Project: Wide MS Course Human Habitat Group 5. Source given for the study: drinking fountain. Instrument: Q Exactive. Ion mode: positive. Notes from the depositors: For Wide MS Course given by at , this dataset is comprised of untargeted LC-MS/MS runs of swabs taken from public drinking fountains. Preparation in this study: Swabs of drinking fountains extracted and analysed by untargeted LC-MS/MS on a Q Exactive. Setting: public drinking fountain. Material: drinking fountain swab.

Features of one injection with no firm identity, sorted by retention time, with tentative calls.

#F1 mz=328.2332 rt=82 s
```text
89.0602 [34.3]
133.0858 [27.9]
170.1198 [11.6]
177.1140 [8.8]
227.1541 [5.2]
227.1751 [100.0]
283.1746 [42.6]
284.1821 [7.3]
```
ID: Ion formula probably C14H34NO7+. A better scan would help confirm this. Much of the strong signal is not assigned to this ion.

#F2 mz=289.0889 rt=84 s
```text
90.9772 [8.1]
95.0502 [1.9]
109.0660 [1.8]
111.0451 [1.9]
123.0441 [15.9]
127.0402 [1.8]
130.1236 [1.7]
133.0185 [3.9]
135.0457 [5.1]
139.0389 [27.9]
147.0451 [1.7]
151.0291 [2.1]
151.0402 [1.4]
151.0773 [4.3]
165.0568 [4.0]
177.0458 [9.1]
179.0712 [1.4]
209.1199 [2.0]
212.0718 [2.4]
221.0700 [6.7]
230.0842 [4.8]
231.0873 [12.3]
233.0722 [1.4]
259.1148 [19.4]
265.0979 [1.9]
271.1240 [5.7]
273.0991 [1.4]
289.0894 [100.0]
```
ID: Ion formula probably C10H18NaO8+. This spectrum alone may not be enough to confirm it.

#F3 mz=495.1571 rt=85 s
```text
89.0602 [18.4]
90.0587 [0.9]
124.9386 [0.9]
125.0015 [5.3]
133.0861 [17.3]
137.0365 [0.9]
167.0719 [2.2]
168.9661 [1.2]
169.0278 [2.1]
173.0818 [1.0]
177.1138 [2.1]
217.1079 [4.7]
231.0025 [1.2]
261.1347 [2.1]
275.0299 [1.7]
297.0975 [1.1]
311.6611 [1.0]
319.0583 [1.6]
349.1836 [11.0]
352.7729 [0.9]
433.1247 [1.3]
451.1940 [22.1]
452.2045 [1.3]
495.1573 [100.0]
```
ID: Small ions: 89.0602 C4H9O2+.

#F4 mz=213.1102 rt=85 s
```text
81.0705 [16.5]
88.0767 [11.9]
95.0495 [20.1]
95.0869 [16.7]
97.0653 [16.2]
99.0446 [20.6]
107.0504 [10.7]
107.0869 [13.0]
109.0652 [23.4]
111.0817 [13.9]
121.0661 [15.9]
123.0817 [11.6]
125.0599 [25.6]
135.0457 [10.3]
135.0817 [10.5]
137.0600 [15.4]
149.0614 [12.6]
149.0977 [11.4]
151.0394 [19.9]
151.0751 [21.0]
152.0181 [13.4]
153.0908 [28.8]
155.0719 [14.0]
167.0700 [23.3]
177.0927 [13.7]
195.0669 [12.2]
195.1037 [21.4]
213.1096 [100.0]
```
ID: Ion formula probably C9H18NaO4+. This spectrum alone may not be enough to confirm it.

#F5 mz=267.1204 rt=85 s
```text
81.0710 [1.0]
83.0501 [0.7] = C5H7O+ loss of C7H13NaO4
87.0452 [3.2] = C4H7O2+ loss of C8H13NaO3
89.0607 [1.1] = C4H9O2+ loss of C8H11NaO3
93.0710 [0.7] = C7H9+ loss of C5H11NaO5
95.0501 [1.0] = C6H7O+ loss of C6H13NaO4
95.0863 [1.8] = C7H11+ loss of C5H9NaO5
99.0453 [2.0]
99.0817 [1.1]
103.0393 [10.3] = C4H7O3+ loss of C8H13NaO2
103.0767 [2.6]
109.0657 [0.9] = C7H9O+ loss of C5H11NaO4
119.0717 [2.1]
123.0454 [1.0]
123.0816 [0.7]
125.0608 [0.7] = C7H9O2+ loss of C5H11NaO3
147.0663 [1.0] = C6H11O4+ loss of C6H9NaO
167.0710 [0.7] = C9H11O3+ loss of C3H9NaO2
191.0711 [0.7]
195.1253 [0.7]
207.1024 [0.6] = C12H15O3+ loss of H5NaO2
209.0780 [4.4] = C9H14NaO4+ loss of C3H6O
210.0838 [0.6]
231.1404 [0.7]
249.0771 [0.9]
249.1136 [2.0]
251.0926 [1.0]
267.1198 [100.0] = precursor
```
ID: Ion formula probably C12H20NaO5+. A better scan would help confirm this.
Structure candidates for C12H20O5 [M+Na]+, most likely first: 0.10 CC1OC2OC(C)(C)OC2C2OC(C)(C)OC12; 0.04 diethyl 2-butyl-3-oxobutanedioate, CCCCC(C(=O)OCC)C(=O)C(=O)OCC; 0.03 C=CC1(C)OC(O)C2OC(C)(C)OC2C1OC; 0.83 none of these

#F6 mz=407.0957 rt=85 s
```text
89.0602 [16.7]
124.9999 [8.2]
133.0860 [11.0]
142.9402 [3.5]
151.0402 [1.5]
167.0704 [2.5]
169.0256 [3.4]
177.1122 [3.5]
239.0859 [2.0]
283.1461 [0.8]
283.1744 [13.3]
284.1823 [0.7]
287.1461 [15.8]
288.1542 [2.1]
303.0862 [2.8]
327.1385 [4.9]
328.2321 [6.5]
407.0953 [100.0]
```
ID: Small ions: 89.0602 C4H9O2+.

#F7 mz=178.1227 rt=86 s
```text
81.0708 [1.8] = C6H9+ loss of C5H7NO
88.0229 [2.1]
91.0556 [11.4]
95.0505 [2.4]
95.0869 [2.2]
105.0712 [2.8]
109.0663 [2.3]
117.0401 [2.4]
119.0493 [39.7] = C8H7O+ loss of C3H9N
119.0871 [2.7]
120.0527 [6.0]
121.0665 [2.6]
123.0813 [1.6] = C8H11O+ loss of C3H5N
133.0666 [2.2]
133.1028 [2.6]
137.0600 [5.3]
147.0458 [5.4]
151.0773 [3.0]
151.1138 [2.5]
155.9761 [1.9]
161.0616 [2.6]
161.0979 [2.1]
172.9550 [2.5]
174.9874 [6.8]
175.0297 [2.2]
178.1224 [100.0] = precursor
```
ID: Ion formula C11H16NO+; adduct and structure open. A better scan would help confirm this.

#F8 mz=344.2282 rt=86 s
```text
87.0445 [100.0] = C4H7O2+
89.0602 [24.0] = C4H9O2+ (*CCOCCO)
98.8961 [4.1]
102.0926 [19.7]
123.0452 [7.7]
133.0877 [15.1]
136.0768 [6.3]
137.0609 [4.3]
163.0762 [7.1] = C10H11O2+ loss of C4H23NO6
175.0963 [55.5] = C8H15O4+ loss of C6H19NO4
181.0520 [16.6]
182.0555 [16.0]
193.0525 [19.0]
215.0901 [6.2]
231.0871 [21.0]
245.8882 [4.0]
259.0869 [4.5]
263.1530 [23.4]
281.1625 [4.5]
326.2238 [4.1]
327.2064 [4.9]
```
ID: Likely heptaethylene glycol, OCCOCCOCCOCCOCCOCCOCCO (C14H30O8, [M+NH4]+). Likely class: Organooxygen compounds. A better scan would help confirm this.
Structure candidates for C14H30O8 [M+NH4]+, most likely first: 0.77 heptaethylene glycol, OCCOCCOCCOCCOCCOCCOCCO; 0.23 none of these

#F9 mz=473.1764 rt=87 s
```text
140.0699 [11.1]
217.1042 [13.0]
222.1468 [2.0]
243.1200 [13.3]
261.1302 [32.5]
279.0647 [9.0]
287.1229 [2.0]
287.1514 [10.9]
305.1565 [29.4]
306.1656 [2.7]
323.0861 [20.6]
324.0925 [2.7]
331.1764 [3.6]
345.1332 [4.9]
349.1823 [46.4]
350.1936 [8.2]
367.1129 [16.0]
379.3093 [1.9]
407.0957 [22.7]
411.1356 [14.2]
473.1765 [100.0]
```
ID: C16H35NaO12P+; most likely C16H35O12P as [M+Na]+. No structure assigned.

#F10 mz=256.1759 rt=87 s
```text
89.0602 [100.0] = C4H9O2+ loss of C6H17NO4
91.0550 [4.7] = C7H7+ loss of C3H19NO6
95.0496 [10.2] = C6H7O+ loss of C4H19NO5
95.0869 [6.8]
97.0662 [7.2]
99.0456 [8.2]
109.0662 [9.8]
111.0455 [7.3]
111.0806 [14.3] = C7H11O+ loss of C3H15NO5
125.0605 [5.4] = C7H9O2+ loss of C3H17NO4
133.0859 [62.1]
134.0909 [5.7]
140.0681 [56.0]
141.0925 [5.7]
151.0769 [5.7]
153.0926 [6.4]
165.0927 [5.5]
175.0785 [7.2]
177.1119 [12.2] = C8H17O4+ loss of C2H9NO2
193.0886 [8.6]
195.1236 [4.7] = C8H19O5+ loss of C2H7NO
203.0727 [4.9]
221.0843 [13.5]
234.9538 [4.0]
239.0933 [8.7]
239.1283 [15.2]
239.1482 [73.3] = C10H23O6+ loss of NH3
240.1580 [8.1]
```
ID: Ion formula probably C10H26NO6+. This spectrum alone may not be enough to confirm it.
Structure candidates for C10H22O6 [M+NH4]+, most likely first: 0.23 pentaethylene glycol, OCCOCCOCCOCCOCCO; 0.77 none of these

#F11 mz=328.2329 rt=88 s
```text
87.0453 [5.3]
89.0602 [77.7] = C4H9O2+
133.0859 [64.9]
134.0909 [4.9]
177.1119 [24.7] = C8H17O4+ loss of C6H17NO3
195.1255 [4.4]
227.1752 [35.1]
239.1521 [4.2]
283.1464 [5.9]
283.1747 [100.0] = C12H27O7+ loss of C2H7N
284.1781 [20.4]
328.2339 [10.3] = precursor
```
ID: [M+NH4]+ of C14H30O7; best candidate, uncertain: CCOCCOCCOCCOCCOCCOCCO. Likely class: Organooxygen compounds.
Structure candidates for C14H30O7 [M+NH4]+, most likely first: 0.60 CCOCCOCCOCCOCCOCCOCCO; 0.40 none of these

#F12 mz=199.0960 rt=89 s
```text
93.0703 [25.2] = C7H9+ loss of C3H6O4
95.0496 [81.8] = C6H7O+ loss of C4H8O3
97.0651 [17.8] = C6H9O+ loss of C4H6O3
99.0445 [24.0] = C5H7O2+ loss of C5H8O2
100.0761 [11.6]
102.0918 [12.9]
107.0858 [12.6] = C8H11+ loss of C2H4O4
109.0662 [17.7]
111.0819 [18.6]
114.9716 [12.9]
121.0650 [18.0] = C8H9O+ loss of C2H6O3
123.0442 [14.3] = C7H7O2+ loss of C3H8O2
123.0805 [19.0] = C8H11O+ loss of C2H4O3
128.9507 [31.1]
135.0804 [31.5] = C9H11O+ loss of CH2O2 + H2O
139.0751 [25.0] = C8H11O2+ loss of C2H4O2
140.0467 [43.1] = C7H8O3+•
141.0909 [13.1] = C8H13O2+ loss of C2H2O2
146.9630 [17.4]
153.0909 [32.1] = C9H13O2+ loss of CH2O2
154.0880 [11.3]
154.1245 [13.4]
155.0704 [19.2] = C8H11O3+ loss of C2H4O
158.9612 [14.6]
163.0751 [25.0] = C10H11O2+ loss of 2 H2O
181.0857 [100.0] = C10H13O3+ loss of H2O
182.0900 [12.1]
199.0949 [21.8] = precursor
```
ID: C10H15O4+; most likely C10H14O4 as [M+H]+. No structure assigned. A better scan would help confirm this.

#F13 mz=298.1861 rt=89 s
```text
87.0445 [38.0] = C4H7O2+
89.0602 [100.0] = C4H9O2+
103.0393 [9.2] = C4H7O3+ loss of C8H21NO4
131.0705 [6.8] = C6H11O3+ loss of C6H17NO4
133.0860 [62.4]
175.0966 [5.6]
177.1122 [19.5] = C8H17O4+ loss of C4H11NO3
207.1229 [5.2] = C9H19O5+ loss of C3H9NO2
239.1523 [5.5]
253.1323 [13.7]
281.1351 [14.8]
283.1748 [57.7]
```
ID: C12H28NO7+; most likely C12H24O7 as [M+NH4]+. No structure assigned.

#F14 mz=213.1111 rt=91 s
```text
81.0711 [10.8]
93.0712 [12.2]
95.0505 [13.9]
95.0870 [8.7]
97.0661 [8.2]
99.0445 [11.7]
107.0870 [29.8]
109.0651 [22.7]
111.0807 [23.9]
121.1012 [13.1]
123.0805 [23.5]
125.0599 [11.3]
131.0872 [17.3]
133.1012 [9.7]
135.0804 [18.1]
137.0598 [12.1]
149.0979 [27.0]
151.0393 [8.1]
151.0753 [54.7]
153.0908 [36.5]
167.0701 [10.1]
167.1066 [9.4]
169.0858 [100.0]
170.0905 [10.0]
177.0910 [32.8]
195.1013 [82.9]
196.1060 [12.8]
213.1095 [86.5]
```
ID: Neutral losses: H2O to 195.1013, 2 H2O to 177.0910, C2H6O to 167.0701, C2H4O2 to 153.0908. Small ions: 135.0804 C9H11O+, 125.0599 C7H9O2+, 123.0805 C8H11O+, 121.1012 C9H13+, 111.0807 C7H11O+, 109.0651 C7H9O+, 99.0445 C5H7O2+.

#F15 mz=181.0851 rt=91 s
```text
81.0712 [9.4]
83.0496 [12.2] = C5H7O+ loss of C5H6O2
91.0546 [13.1] = C7H7+ loss of C3H6O3
93.0703 [41.6] = C7H9+ loss of C3H4O3
95.0496 [45.5] = C6H7O+ loss of C4H6O2
95.0860 [15.7] = C7H11+ loss of C3H2O3
97.0651 [12.6] = C6H9O+ loss of C4H4O2
99.0444 [36.8] = C5H7O2+ loss of C5H6O
107.0857 [18.0] = C8H11+ loss of C2H2O3
109.0649 [12.5] = C7H9O+ loss of C3H4O2
111.0808 [12.5] = C7H11O+ loss of C3H2O2
113.9638 [62.3]
119.0856 [8.7] = C9H11+ loss of CH2O3
121.0649 [34.3] = C8H9O+ loss of C2H4O2
123.0442 [27.1] = C7H7O2+ loss of C3H6O
123.0805 [74.9] = C8H11O+ loss of C2H2O2
125.0597 [16.9] = C7H9O2+ loss of C3H4O
131.9742 [33.1]
135.0804 [40.2] = C9H11O+ loss of CH2O2
137.0598 [8.2] = C8H9O2+ loss of C2H4O
137.0978 [14.8]
139.0753 [18.5] = C8H11O2+ loss of C2H2O
141.9584 [13.7]
153.0909 [11.8] = C9H13O2+ loss of CO
159.9690 [18.5]
163.0752 [26.8] = C10H11O2+ loss of H2O
165.0907 [25.7]
181.0850 [100.0] = precursor
```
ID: Ion formula probably C10H13O3+.

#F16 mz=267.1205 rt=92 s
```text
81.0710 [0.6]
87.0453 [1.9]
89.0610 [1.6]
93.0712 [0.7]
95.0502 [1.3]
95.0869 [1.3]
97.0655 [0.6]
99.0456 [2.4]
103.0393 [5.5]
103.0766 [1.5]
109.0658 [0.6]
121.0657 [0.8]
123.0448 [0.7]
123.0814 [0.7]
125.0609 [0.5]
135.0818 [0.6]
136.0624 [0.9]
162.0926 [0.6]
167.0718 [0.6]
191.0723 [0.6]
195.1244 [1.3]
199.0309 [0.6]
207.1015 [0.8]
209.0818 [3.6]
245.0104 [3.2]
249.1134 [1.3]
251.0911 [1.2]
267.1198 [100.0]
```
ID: Ion formula probably C12H20NaO5+. A better scan would help confirm this.

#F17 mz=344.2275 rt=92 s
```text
87.0446 [100.0] = C4H7O2+
88.0484 [4.1]
89.0602 [28.7] = C4H9O2+ (*CCOCCO)
131.0719 [8.2]
133.0860 [26.0]
157.0877 [4.9]
175.0963 [46.5] = C8H15O4+ loss of C6H19NO4
175.1188 [9.9]
176.1015 [4.3]
177.1142 [4.8]
231.0835 [14.0]
263.1487 [18.7] = C12H23O6+ loss of C2H11NO2
264.1556 [4.9]
326.2235 [5.5]
327.2071 [13.0]
```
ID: Likely heptaethylene glycol, OCCOCCOCCOCCOCCOCCOCCO (C14H30O8, [M+NH4]+). Likely class: Organooxygen compounds.
Structure candidates for C14H30O8 [M+NH4]+, most likely first: 0.83 heptaethylene glycol, OCCOCCOCCOCCOCCOCCOCCO; 0.17 none of these

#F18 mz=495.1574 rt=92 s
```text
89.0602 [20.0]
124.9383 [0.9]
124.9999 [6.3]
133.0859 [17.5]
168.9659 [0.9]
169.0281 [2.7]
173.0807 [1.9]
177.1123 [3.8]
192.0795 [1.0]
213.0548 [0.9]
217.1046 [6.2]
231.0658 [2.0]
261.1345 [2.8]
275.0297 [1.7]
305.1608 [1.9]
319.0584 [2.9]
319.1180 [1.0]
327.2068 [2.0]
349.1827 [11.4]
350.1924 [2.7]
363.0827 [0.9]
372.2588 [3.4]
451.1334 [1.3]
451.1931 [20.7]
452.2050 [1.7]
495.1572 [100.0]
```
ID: Small ions: 89.0602 C4H9O2+.

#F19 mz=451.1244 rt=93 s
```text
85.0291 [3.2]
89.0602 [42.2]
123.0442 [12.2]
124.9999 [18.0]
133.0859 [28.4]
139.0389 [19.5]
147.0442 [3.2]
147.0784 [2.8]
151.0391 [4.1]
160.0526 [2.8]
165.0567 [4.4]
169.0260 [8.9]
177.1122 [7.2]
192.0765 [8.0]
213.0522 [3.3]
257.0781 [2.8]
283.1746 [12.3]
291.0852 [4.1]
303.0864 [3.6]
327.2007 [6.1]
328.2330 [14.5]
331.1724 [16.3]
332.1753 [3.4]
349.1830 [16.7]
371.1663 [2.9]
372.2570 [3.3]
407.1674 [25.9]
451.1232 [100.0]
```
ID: Small ions: 139.0389 C7H7O3+, 123.0442 C7H7O2+, 89.0602 C4H9O2+, 85.0291 C4H5O2+.
